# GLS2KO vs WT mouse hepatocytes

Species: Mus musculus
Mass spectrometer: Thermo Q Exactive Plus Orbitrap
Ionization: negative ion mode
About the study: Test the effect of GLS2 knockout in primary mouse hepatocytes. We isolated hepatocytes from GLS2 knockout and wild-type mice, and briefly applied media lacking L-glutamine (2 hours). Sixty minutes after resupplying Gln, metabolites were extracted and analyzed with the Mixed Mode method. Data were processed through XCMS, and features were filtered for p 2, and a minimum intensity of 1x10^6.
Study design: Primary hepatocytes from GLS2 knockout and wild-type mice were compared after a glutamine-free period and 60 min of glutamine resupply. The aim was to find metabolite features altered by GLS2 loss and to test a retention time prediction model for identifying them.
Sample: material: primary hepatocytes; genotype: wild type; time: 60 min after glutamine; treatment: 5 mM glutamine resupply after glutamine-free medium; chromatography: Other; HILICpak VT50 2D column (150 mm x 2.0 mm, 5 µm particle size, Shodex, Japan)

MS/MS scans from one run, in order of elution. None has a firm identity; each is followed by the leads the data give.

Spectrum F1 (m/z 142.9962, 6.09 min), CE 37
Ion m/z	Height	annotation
54.963	217
60.880	237
61.456	215
75.009	999	C2H3O3- (loss of CHNaO2)
98.755	244
Result: Ion formula probably C3H4NaO5-. This ion alone may not settle the call.

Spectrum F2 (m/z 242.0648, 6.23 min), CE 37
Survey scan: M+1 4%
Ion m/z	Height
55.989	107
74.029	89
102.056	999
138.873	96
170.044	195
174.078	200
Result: Unknown.

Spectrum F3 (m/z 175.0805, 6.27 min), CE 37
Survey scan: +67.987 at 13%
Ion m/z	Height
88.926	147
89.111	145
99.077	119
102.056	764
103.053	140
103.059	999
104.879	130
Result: Likely formula C8H16O2S ([M-H]-, ion C8H15O2S-). Much of the strong signal is not assigned to this ion.

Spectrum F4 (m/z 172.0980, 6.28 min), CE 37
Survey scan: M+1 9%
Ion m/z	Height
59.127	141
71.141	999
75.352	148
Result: The ion is C8H14NO3-. A better scan would help confirm this. Much of the strong signal is not assigned to this ion.

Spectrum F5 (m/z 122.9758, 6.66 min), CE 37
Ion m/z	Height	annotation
67.716	20
70.563	192
79.957	999
94.981	450	CH3O3S- (loss of CO)
97.382	26
122.976	481	C2H3O4S- precursor
Result: Likely formula C2H4O4S ([M-H]-, ion C2H3O4S-).
Chance of each structure for C2H4O4S [M-H]-: Sulfoacetaldehyde, O=CCS(=O)(=O)O, p=0.48; oxirane-2-sulfonic acid, O=S(=O)(O)C1CO1, p=0.04; none of these, p=0.48

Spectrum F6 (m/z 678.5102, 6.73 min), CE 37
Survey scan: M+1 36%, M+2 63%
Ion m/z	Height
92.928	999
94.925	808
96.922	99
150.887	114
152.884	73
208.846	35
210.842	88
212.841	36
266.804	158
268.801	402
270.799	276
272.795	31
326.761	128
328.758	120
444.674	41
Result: Reads as inorganic or metal-containing ion.

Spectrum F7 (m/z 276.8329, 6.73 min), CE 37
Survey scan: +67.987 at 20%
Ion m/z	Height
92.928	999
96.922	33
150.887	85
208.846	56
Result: Reads as inorganic or metal-containing ion.

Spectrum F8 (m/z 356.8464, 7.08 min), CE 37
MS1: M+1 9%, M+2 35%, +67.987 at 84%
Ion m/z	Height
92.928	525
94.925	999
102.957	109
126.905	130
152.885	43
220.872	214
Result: Reads as inorganic or metal-containing ion.

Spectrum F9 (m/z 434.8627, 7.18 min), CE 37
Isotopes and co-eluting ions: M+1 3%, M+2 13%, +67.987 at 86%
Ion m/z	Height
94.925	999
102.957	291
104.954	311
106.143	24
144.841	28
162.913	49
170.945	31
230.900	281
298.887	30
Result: Reads as inorganic or metal-containing ion.

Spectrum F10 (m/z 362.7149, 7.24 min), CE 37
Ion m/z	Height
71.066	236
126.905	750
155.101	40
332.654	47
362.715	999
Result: Reads as inorganic or metal-containing ion.

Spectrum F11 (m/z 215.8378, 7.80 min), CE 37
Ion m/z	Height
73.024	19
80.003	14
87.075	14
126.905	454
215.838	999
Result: Reads as inorganic or metal-containing ion.

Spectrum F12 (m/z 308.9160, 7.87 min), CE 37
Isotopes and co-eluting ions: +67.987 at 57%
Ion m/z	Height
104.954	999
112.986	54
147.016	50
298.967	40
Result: Reads as inorganic or metal-containing ion.

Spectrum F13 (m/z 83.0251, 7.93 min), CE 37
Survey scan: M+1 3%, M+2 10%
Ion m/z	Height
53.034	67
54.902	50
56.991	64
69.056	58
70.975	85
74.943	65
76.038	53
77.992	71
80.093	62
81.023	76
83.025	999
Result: Ion formula probably C3H3N2O-.

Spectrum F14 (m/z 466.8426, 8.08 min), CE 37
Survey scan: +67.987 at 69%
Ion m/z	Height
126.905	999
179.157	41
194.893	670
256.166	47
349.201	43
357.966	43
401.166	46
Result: Reads as inorganic or metal-containing ion.

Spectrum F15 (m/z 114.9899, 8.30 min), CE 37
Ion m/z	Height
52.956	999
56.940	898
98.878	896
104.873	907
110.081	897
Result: Reads as inorganic or metal-containing ion. The spectrum may be mixed.
